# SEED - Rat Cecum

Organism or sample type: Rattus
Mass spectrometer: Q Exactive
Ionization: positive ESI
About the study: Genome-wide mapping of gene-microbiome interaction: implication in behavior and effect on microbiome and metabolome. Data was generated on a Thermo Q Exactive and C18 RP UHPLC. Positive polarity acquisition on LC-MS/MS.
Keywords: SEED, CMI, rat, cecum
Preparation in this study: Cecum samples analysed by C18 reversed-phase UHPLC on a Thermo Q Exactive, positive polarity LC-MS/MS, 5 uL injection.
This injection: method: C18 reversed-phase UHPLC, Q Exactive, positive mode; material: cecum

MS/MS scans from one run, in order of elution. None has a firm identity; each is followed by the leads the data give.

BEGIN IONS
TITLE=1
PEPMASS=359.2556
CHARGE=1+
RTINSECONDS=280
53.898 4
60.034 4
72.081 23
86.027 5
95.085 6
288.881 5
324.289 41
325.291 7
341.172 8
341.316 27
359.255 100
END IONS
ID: Low-mass fragments fit 95.085 C7H11+, 72.081 C4H10N+.

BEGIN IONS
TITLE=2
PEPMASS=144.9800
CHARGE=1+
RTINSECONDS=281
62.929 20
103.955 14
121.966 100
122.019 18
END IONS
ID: Likely inorganic or metal-containing ion. Estimated probability 0.80.

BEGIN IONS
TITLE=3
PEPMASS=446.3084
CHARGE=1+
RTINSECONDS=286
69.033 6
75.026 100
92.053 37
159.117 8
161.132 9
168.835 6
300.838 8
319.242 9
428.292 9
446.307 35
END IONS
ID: Ion formula probably C27H44NO2S+. Estimated probability 0.51.
Annotated peaks: 69.033: C4H5O+; 75.026: C3H7S+; 92.053: C3H10NS+; 159.117: C12H15+; 161.132: C12H17+; 319.242: C24H31+; 446.307: C27H44NO2S+ (precursor)
Ranked candidates for C27H45NO3S [M+H-H2O]+: CSCCNC(=O)CCC(C)C1CCC2C3C(=O)CC4CC(O)CCC4(C)C3CCC12C (in silico): 14%; none of these: 86%

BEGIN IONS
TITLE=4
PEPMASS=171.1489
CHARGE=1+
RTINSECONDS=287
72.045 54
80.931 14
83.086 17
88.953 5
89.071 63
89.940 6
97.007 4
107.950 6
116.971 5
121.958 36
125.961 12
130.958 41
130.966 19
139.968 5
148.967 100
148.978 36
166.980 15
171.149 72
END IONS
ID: Likely formula C9H18N2O ([M+H]+, ion C9H19N2O+). Some main peaks are unassigned, so the spectrum may be mixed.

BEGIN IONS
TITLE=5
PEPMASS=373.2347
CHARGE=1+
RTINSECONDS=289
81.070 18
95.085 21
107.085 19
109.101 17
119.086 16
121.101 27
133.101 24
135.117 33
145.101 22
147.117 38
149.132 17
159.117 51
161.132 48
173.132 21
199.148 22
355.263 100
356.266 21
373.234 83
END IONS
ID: Ion formula probably C21H34NaO4+. Estimated probability 0.50.
Annotated peaks: 81.070: C6H9+; 95.085: C7H11+; 107.085: C8H11+; 109.101: C8H13+; 119.086: C9H11+; 121.101: C9H13+; 133.101: C10H13+; 135.117: C10H15+; 145.101: C11H13+; 147.117: C11H15+; 149.132: C11H17+; 159.117: C12H15+; 161.132: C12H17+; 173.132: C13H17+; 199.148: C15H19+; 373.234: C21H34NaO4+ (precursor)
Ranked candidates for C21H34O4 [M+Na]+: Tetrahydrocorticosterone, CC12CC(O)C3C(CCC4CC(O)CCC43C)C1CCC2C(=O)CO: 38%; none of these: 62%

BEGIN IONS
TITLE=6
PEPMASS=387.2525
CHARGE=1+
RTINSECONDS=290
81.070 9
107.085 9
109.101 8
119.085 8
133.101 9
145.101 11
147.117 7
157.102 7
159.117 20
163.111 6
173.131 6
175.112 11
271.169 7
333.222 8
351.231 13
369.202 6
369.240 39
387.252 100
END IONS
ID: Ion formula C24H35O4+; adduct and structure open. Estimated probability 0.99.
Annotated peaks: 81.070: C6H9+; 107.085: C8H11+; 109.101: C8H13+; 119.085: C9H11+; 133.101: C10H13+; 145.101: C11H13+; 147.117: C11H15+; 157.102: C12H13+; 159.117: C12H15+; 163.111: C11H15O+; 173.131: C13H17+; 175.112: C12H15O+; 271.169: C18H23O2+; 351.231: C24H31O2+ loss of 2 H2O; 387.252: C24H35O4+ (precursor)

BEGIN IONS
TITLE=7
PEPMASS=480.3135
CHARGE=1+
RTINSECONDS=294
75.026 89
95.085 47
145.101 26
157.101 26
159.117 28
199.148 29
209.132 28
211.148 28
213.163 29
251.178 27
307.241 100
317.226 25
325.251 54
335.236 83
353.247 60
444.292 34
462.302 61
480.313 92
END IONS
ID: Likely formula C27H45NO4S ([M+H]+, ion C27H46NO4S+). Estimated probability 0.95.
Annotated peaks: 75.026: C3H7S+; 95.085: C7H11+; 145.101: C11H13+; 157.101: C12H13+; 159.117: C12H15+; 199.148: C15H19+; 209.132: C16H17+; 211.148: C16H19+; 213.163: C16H21+; 251.178: C19H23+; 317.226: C24H29+; 325.251: C23H33O+; 335.236: C24H31O+; 353.247: C24H33O2+; 444.292: C27H42NO2S+ loss of 2 H2O; 462.302: C27H44NO3S+ loss of H2O; 480.313: C27H46NO4S+ (precursor)
Ranked candidates for C27H45NO4S [M+H]+: CSCCNC(=O)C=CC(C)C1CCC2C3C(O)C(O)C4CC(O)CCC4(C)C3CCC12C (in silico): 11%; CSCCNC(=O)CC=C(C)C1CCC2C3C(O)CC4CC(O)CCC4(C)C3CC(O)C12C (in silico): 4%; none of these: 85%

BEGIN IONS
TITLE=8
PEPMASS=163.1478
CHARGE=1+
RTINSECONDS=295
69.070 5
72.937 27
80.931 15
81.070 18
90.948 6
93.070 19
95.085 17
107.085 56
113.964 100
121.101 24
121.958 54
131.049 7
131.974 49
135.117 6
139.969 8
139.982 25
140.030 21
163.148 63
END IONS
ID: Ion formula C12H19+; adduct and structure open. A better scan would help confirm this. Some main peaks are unassigned, so the spectrum may be mixed.

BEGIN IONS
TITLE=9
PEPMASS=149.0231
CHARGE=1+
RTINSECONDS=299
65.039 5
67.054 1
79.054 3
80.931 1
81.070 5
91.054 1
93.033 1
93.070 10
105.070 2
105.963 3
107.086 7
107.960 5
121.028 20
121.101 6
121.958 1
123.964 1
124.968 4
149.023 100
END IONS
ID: Ion formula C8H5O3+; adduct and structure open.

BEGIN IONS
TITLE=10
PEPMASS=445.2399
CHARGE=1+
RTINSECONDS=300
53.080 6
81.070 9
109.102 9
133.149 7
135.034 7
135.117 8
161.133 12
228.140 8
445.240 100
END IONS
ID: [M+H]+ of C27H29FN4O; best candidate, uncertain: C=C(C=C(N=NC)c1ccccc1F)C1CCC(C)(C(=O)Nc2ccccc2C#N)C1(C)C. Estimated probability 0.59.
Annotated peaks: 81.070: C6H9+; 109.102: C8H13+; 135.117: C10H15+; 445.240: C27H30FN4O+ (precursor)
Ranked candidates for C27H29FN4O [M+H]+: C=C(C=C(N=NC)c1ccccc1F)C1CCC(C)(C(=O)Nc2ccccc2C#N)C1(C)C: 59%; none of these: 41%

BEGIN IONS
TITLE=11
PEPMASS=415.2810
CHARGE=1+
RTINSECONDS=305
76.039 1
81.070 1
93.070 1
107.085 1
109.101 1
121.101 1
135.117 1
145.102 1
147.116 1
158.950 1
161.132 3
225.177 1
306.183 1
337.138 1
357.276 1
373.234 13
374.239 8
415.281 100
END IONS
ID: Likely formula C24H40O4 ([M+Na]+, ion C24H40NaO4+). Estimated probability 0.88.
Annotated peaks: 81.070: C6H9+; 93.070: C7H9+; 107.085: C8H11+; 109.101: C8H13+; 121.101: C9H13+; 135.117: C10H15+; 147.116: C11H15+; 161.132: C12H17+; 357.276: C22H38NaO2+ loss of C2H2O2; 373.234: C21H34NaO4+ loss of C3H6; 415.281: C24H40NaO4+ (precursor)

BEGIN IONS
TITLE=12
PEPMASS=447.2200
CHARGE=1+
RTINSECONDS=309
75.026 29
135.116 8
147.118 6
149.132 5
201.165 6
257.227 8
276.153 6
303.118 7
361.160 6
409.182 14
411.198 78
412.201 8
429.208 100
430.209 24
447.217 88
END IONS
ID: Low-mass fragments fit 149.132 C11H17+, 135.116 C10H15+. Ranked ion formulas (unconfirmed): C23H29F2N4O3+, score 0.09.

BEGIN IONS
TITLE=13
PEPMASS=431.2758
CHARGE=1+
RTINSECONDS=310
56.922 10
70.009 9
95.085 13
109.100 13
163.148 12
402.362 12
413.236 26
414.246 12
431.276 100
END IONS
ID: Ion formula probably C24H40NaO5+. A better scan would help confirm this.

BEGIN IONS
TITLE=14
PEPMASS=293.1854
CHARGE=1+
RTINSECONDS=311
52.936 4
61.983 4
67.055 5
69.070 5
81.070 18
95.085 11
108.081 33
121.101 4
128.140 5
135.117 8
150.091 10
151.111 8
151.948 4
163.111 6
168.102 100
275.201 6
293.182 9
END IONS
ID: Ion formula C16H25N2O3+; adduct and structure open. A better scan would help confirm this. Estimated probability 0.96.
Annotated peaks: 67.055: C5H7+; 69.070: C5H9+; 81.070: C6H9+; 95.085: C7H11+; 108.081: C7H10N+; 121.101: C9H13+; 135.117: C10H15+; 150.091: C9H12NO+; 151.111: C10H15O+; 163.111: C11H15O+; 168.102: C9H14NO2+

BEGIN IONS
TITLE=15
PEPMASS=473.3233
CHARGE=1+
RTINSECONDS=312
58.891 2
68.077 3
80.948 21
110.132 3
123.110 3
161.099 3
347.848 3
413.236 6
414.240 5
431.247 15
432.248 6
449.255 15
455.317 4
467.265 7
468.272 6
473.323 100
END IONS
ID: Ion formula probably C29H45O5+. A better scan would help confirm this.

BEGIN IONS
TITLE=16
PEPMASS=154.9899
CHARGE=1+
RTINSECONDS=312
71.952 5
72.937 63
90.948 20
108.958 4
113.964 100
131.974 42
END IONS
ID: Likely inorganic or metal-containing ion. Estimated probability 0.80.

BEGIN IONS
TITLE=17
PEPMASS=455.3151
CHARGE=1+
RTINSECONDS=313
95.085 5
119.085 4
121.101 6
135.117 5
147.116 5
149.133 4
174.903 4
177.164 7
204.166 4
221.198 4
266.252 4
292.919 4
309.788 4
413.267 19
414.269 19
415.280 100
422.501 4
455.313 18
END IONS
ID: Ion formula C29H43O4+; adduct and structure open. A better scan would help confirm this.

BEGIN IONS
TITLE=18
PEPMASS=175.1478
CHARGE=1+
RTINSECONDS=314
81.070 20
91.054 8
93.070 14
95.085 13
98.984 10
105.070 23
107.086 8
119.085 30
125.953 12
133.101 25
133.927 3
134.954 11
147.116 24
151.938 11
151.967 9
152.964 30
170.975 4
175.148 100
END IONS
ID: Ion formula C13H19+; adduct and structure open. A better scan would help confirm this. Estimated probability 0.98.
Annotated peaks: 81.070: C6H9+ loss of C7H10; 91.054: C7H7+ loss of C6H12; 93.070: C7H9+ loss of C6H10; 95.085: C7H11+ loss of C6H8; 105.070: C8H9+ loss of C5H10; 107.086: C8H11+ loss of C5H8; 119.085: C9H11+ loss of C4H8; 133.101: C10H13+ loss of C3H6; 147.116: C11H15+ loss of C2H4; 175.148: C13H19+ (precursor)

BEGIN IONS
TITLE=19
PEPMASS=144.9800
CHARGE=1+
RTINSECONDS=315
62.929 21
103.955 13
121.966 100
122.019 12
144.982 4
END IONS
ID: Likely inorganic or metal-containing ion. Estimated probability 0.80.

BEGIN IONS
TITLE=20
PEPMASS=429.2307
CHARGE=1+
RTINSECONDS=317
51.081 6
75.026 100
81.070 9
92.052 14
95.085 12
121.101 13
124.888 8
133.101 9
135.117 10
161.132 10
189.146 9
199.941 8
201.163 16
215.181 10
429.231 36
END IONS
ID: Low-mass fragments fit 161.132 C12H17+, 135.117 C10H15+, 133.101 C10H13+, 121.101 C9H13+, 95.085 C7H11+, 81.070 C6H9+.

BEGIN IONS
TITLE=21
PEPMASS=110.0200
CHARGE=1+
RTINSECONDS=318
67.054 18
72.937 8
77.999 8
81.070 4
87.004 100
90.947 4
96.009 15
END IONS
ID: Likely magnesium adduct ion: MgC2H4N3O+. A better scan would help confirm this. Estimated probability 0.90.

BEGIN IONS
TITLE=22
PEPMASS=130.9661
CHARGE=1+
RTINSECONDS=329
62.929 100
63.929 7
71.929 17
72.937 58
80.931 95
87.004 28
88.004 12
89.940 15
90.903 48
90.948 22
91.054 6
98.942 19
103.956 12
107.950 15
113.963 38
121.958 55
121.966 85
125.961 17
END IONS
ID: Likely inorganic or metal-containing ion. Estimated probability 0.80.

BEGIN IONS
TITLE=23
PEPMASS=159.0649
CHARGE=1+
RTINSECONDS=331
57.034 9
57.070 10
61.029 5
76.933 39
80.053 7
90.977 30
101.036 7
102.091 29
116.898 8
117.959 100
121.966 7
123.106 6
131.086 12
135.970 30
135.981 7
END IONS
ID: Likely inorganic or metal-containing ion. Estimated probability 0.80.

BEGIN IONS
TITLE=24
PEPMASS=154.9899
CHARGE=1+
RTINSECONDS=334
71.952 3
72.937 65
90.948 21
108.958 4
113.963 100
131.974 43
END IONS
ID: Likely inorganic or metal-containing ion. Estimated probability 0.80.

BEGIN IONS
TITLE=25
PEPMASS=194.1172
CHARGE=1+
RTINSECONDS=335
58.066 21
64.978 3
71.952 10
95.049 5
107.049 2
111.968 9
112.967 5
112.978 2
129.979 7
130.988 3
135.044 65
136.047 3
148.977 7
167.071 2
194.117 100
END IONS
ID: Likely formula C11H16NO2 ([M]+, ion C11H16NO2+). Estimated probability 0.79.
Annotated peaks: 58.066: C3H8N+; 95.049: C6H7O+ loss of C5H9NO; 135.044: C8H7O2+ loss of C3H9N; 194.117: C11H16NO2+ (precursor)
Ranked candidates for C11H16NO2 [M]+: (4-carboxyphenyl)methyl-trimethylazanium, C[N+](C)(C)Cc1ccc(C(=O)O)cc1: 48%; (3-carboxyphenyl)methyl-trimethylazanium, C[N+](C)(C)Cc1cccc(C(=O)O)c1: 3%; none of these: 49%
